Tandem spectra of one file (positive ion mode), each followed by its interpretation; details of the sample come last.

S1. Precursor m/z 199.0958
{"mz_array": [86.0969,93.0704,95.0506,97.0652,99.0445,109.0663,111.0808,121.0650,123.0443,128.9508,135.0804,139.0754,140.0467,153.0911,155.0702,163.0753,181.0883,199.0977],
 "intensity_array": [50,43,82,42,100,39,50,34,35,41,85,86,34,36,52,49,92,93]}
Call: Mass differences fit 2 H2O to 163.0753, CH2O2 to 153.0911, C2H4O2 to 139.0754, CH2O2 + H2O to 135.0804. Low-mass fragments fit 155.0702 C8H11O3+, 135.0804 C9H11O+, 123.0443 C7H7O2+, 121.0650 C8H9O+, 111.0808 C7H11O+, 99.0445 C5H7O2+, 97.0652 C6H9O+, 93.0704 C7H9+. No formula scored well. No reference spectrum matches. RT 40 s.

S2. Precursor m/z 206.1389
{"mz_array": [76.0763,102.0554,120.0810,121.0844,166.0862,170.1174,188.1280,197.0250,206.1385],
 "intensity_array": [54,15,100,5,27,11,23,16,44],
 "ann": ["C3H10NO+ (C6H10O3 lost)","C4H8NO2+ (piece *C(=O)NCCCO)","C8H10N+ (CH10O4 lost)","","","C9H16NO2+ (2 H2O lost)","C9H18NO3+ (H2O lost)","","precursor"]}
Call: [M+H]+ of C9H19NO4, probably Dexpanthenol, CC(C)(CO)C(O)C(=O)NCCCO. RT 36 s.
Possible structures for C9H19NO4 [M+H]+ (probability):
- 0.74 Dexpanthenol, CC(C)(CO)C(O)C(=O)NCCCO
- 0.26 not listed

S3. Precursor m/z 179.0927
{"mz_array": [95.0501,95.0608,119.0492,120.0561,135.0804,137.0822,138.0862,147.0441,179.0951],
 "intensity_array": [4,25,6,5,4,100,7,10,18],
 "ann": ["C6H7O+ (C2H4N4 lost)","C5H7N2+ (C3H4N2O lost)","","C6H6N3+ (C2H5NO lost)","","C6H9N4+ (C2H2O lost)","","",""]}
Call: Best ion formula, uncertain: C8H11N4O+. This scan alone may not settle the call. RT 8 s.

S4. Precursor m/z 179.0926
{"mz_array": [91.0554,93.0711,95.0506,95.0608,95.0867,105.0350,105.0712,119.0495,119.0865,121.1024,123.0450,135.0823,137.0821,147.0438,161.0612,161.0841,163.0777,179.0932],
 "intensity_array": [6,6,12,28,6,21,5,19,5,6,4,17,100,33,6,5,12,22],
 "ann": ["","","","C5H7N2+ (C3H4N2O lost)","","","","","","","","","C6H9N4+ (C2H2O lost)","","","","","precursor"]}
Call: Best ion formula, uncertain: C8H11N4O+. This scan alone may not settle the call. RT 19 s.

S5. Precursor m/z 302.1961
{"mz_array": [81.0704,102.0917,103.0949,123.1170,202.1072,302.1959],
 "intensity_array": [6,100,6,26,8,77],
 "ann": ["C6H9+","C5H12NO+","","C9H15+ (C6H13NO5 lost)","C9H16NO4+ (C6H12O lost)","precursor"]}
Call: [M+H]+ of C15H27NO5; best candidate, uncertain: CC1(C)CC(OC(=O)CCC(=O)O)CC(C)(C)N1CCO. RT 36 s.
Possible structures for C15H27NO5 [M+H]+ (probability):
- 0.65 CC1(C)CC(OC(=O)CCC(=O)O)CC(C)(C)N1CCO
- 0.05 CC1(C)CC(O)CC(C)(C)N1CCOC(=O)CCC(=O)O
- 0.04 CCON1C(C)(C)CC(OC(=O)CCC(=O)O)CC1(C)C
- 0.03 CC(O)N1C(C)(C)CC(OC(=O)CCC(=O)O)CC1(C)C
- 0.23 not listed

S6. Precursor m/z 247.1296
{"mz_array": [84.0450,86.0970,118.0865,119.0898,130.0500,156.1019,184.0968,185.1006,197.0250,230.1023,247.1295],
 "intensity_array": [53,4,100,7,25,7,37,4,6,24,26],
 "ann": ["C4H6NO+ (C6H13NO4 lost)","C5H12N+ (C5H7NO5 lost)","C5H12NO2+ (piece *NC(C(=O)O)C(C)C)","","C5H8NO3+ (piece *C(=O)CCC(N)C(=O)O)","C8H14NO2+ (C2H5NO3 lost)","C9H14NO3+ (CH5NO2 lost)","","","C10H16NO5+ (NH3 lost)","precursor"]}
Call: [M+H]+ of C10H18N2O5, probably gamma-glutamylvaline, CC(C)C(NC(=O)CCC(N)C(=O)O)C(=O)O. Class: Carboxylic acids and derivatives. RT 31 s.
Possible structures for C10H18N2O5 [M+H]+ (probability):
- 0.71 gamma-glutamylvaline, CC(C)C(NC(=O)CCC(N)C(=O)O)C(=O)O
- 0.08 2-amino-5-[[(1S)-1-carboxybutyl]amino]-5-oxopentanoic acid, CCCC(NC(=O)CCC(N)C(=O)O)C(=O)O
- 0.21 not listed

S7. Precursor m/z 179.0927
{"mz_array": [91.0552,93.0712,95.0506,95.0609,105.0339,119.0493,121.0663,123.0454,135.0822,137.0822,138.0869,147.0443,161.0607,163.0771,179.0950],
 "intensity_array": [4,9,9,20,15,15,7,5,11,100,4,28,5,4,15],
 "ann": ["","","","C5H7N2+ (C3H4N2O lost)","","","","","","C6H9N4+ (C2H2O lost)","","","","",""]}
Call: Best ion formula, uncertain: C8H11N4O+. This scan alone may not settle the call. RT 14 s.

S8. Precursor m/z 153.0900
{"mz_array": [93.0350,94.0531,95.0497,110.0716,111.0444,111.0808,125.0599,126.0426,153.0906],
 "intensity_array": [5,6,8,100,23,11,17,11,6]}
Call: C9H13O2+; most likely C9H12O2 as [M+H]+. No structure assigned. RT 26 s.

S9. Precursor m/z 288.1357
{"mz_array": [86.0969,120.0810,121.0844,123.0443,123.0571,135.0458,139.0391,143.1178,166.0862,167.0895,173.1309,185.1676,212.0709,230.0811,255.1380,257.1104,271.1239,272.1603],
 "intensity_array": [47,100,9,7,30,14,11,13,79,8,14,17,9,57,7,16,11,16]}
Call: Low-mass fragments fit 143.1178 C7H15N2O+, 139.0391 C7H7O3+, 123.0443 C7H7O2+, 120.0810 C8H10N+, 86.0969 C5H12N+. No formula scored well. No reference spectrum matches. RT 38 s.

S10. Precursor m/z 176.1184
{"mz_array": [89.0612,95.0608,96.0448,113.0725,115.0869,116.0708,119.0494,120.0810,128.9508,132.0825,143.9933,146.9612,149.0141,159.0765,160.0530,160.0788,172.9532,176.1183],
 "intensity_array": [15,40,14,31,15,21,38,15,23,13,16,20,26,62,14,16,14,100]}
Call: Best ion formula, uncertain: C10H14N3+. This scan alone may not settle the call. Much of the strong signal is not assigned to this ion. RT 33 s.

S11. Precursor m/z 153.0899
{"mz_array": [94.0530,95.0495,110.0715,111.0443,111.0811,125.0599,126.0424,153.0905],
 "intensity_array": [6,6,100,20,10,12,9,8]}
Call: C9H13O2+; most likely C9H12O2 as [M+H]+. No structure assigned. RT 16 s.

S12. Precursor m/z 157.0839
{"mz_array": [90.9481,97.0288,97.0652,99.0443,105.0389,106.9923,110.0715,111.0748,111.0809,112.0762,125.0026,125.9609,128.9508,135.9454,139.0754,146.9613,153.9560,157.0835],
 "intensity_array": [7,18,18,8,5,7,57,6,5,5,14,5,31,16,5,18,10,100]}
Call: Best ion formula, uncertain: C6H14NaO3+. This spectrum alone may not be enough to confirm it. RT 39 s.

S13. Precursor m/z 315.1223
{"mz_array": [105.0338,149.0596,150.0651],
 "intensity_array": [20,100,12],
 "ann": ["C7H5O+","C9H9O2+ (C9H10O3 lost)",""]}
Call: [M+H]+ of C18H18O5; probably Diethylene glycol dibenzoate, O=C(OCCOCCOC(=O)c1ccccc1)c1ccccc1 or a near isomer. RT 8 s.
Possible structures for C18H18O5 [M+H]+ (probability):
- 0.42 Diethylene glycol dibenzoate, O=C(OCCOCCOC(=O)c1ccccc1)c1ccccc1
- 0.58 not listed

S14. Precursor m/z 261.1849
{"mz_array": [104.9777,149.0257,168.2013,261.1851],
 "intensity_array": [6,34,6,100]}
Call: Best ion formula, uncertain: C17H25O2+. This scan alone may not settle the call. RT 18 s.

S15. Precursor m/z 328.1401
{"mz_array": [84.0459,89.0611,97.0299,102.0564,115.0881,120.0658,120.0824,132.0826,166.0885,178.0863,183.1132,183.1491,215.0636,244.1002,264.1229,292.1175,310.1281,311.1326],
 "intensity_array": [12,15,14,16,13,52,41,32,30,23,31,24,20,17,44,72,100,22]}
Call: C15H22NO7+; most likely C15H21NO7 as [M+H]+. No structure assigned. RT 40 s.

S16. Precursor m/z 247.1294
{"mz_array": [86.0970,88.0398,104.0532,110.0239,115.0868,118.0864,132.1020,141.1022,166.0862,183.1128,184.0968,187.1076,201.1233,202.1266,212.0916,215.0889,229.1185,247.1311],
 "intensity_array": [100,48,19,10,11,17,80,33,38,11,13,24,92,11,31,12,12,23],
 "ann": ["C5H12N+ (C5H7NO5 lost)","C3H6NO2+ (C7H13NO3 lost)","","C5H4NO2+ (C5H15NO3 lost)","C5H11N2O+ (C5H8O4 lost)","C5H12NO2+ (C5H7NO3 lost)","C6H14NO2+ (C4H5NO3 lost)","C7H13N2O+ (C3H6O4 lost)","C9H12NO2+ (CH7NO3 lost)","C9H15N2O2+ (CH2O2 + H2O lost)","C9H14NO3+ (CH5NO2 lost)","C8H15N2O3+ (C2H4O2 lost)","C9H17N2O3+ (CH2O2 lost)","","C10H14NO4+ (H2O + NH3 lost)","","C10H17N2O4+ (H2O lost)","precursor"]}
Call: C10H19N2O5+; most likely C10H18N2O5 as [M+H]+. No structure assigned. Class: Carboxylic acids and derivatives. RT 42 s.
Possible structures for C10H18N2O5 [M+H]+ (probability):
- 0.23 Asp-Ile, CCC(C)C(NC(=O)C(N)CC(=O)O)C(=O)O
- 0.15 aspartylleucine, CC(C)CC(NC(=O)C(N)CC(=O)O)C(=O)O
- 0.62 not listed

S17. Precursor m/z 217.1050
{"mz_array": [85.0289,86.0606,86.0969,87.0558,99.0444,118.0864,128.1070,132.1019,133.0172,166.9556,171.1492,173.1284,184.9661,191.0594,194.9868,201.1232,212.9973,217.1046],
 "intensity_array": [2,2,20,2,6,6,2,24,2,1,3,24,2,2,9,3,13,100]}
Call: Best ion formula, uncertain: C9H14N4NaO+. This scan alone may not settle the call. RT 31 s.

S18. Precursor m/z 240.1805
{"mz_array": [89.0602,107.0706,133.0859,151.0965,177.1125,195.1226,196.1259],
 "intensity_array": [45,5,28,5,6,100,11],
 "ann": ["C4H9O2+ (C6H17NO3 lost)","C4H11O3+ (piece *OCCOCCO)","","C6H15O4+ (piece *OCCOCCOCCO)","C8H17O4+ (C2H9NO lost)","C8H19O5+ (C2H7N lost)",""]}
Call: [M+NH4]+ of C10H22O5, probably 3,6,9,12-Tetraoxatetradecan-1-ol, CCOCCOCCOCCOCCO. Class: Organooxygen compounds. RT 39 s.
Possible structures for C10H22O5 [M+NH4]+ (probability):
- 0.73 3,6,9,12-Tetraoxatetradecan-1-ol, CCOCCOCCOCCOCCO
- 0.27 not listed

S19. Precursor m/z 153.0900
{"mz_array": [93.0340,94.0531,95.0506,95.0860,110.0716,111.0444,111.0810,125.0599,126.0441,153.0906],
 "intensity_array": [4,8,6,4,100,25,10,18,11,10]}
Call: C9H13O2+; most likely C9H12O2 as [M+H]+. No structure assigned. RT 21 s.

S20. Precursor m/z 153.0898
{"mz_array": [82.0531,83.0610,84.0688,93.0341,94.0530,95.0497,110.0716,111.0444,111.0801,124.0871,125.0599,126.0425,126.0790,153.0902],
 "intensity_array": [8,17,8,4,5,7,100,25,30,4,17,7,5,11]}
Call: C9H13O2+; most likely C9H12O2 as [M+H]+. No structure assigned. RT 4 s.

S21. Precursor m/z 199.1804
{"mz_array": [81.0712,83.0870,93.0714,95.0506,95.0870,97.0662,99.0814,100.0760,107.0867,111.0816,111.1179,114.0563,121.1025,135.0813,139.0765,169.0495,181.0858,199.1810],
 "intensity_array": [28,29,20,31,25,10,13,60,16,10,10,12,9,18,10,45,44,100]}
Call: Best ion formula, uncertain: C11H23N2O+. Another ion of the same compound would help confirm this. RT 26 s.

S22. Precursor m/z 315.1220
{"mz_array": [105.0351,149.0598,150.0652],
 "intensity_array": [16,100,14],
 "ann": ["","C9H9O2+ (C9H10O3 lost)",""]}
Call: C18H19O5+; most likely C18H18O5 as [M+H]+. No structure assigned. This scan alone may not settle the call. RT 20 s.
Possible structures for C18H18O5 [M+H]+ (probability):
- 0.12 Diethylene glycol dibenzoate, O=C(OCCOCCOC(=O)c1ccccc1)c1ccccc1
- 0.88 not listed

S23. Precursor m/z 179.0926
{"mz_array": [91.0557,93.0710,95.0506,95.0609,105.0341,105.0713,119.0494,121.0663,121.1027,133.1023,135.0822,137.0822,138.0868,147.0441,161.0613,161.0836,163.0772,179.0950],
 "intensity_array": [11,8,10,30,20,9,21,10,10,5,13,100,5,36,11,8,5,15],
 "ann": ["","","","C5H7N2+ (C3H4N2O lost)","","","","","","","","C6H9N4+ (C2H2O lost)","","","","","",""]}
Call: Best ion formula, uncertain: C8H11N4O+. This scan alone may not settle the call. RT 24 s.

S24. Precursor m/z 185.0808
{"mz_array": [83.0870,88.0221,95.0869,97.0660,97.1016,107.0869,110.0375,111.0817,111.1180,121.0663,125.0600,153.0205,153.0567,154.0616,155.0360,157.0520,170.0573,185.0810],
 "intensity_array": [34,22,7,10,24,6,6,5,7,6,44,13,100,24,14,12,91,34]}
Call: C9H13O4+; most likely C9H12O4 as [M+H]+. No structure assigned. RT 9 s.

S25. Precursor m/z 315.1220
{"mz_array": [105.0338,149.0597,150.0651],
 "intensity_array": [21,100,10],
 "ann": ["C7H5O+","C9H9O2+ (C9H10O3 lost)",""]}
Call: [M+H]+ of C18H18O5; probably Diethylene glycol dibenzoate, O=C(OCCOCCOC(=O)c1ccccc1)c1ccccc1 or a near isomer. RT 15 s.
Possible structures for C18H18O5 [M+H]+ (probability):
- 0.42 Diethylene glycol dibenzoate, O=C(OCCOCCOC(=O)c1ccccc1)c1ccccc1
- 0.58 not listed

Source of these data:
Listed for the study as a whole: Homo sapiens, environmental samples
Instrument: Orbitrap (Q-Exactive)
Study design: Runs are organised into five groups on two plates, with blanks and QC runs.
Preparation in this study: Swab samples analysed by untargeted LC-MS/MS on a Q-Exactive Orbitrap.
Material: swab
Accession: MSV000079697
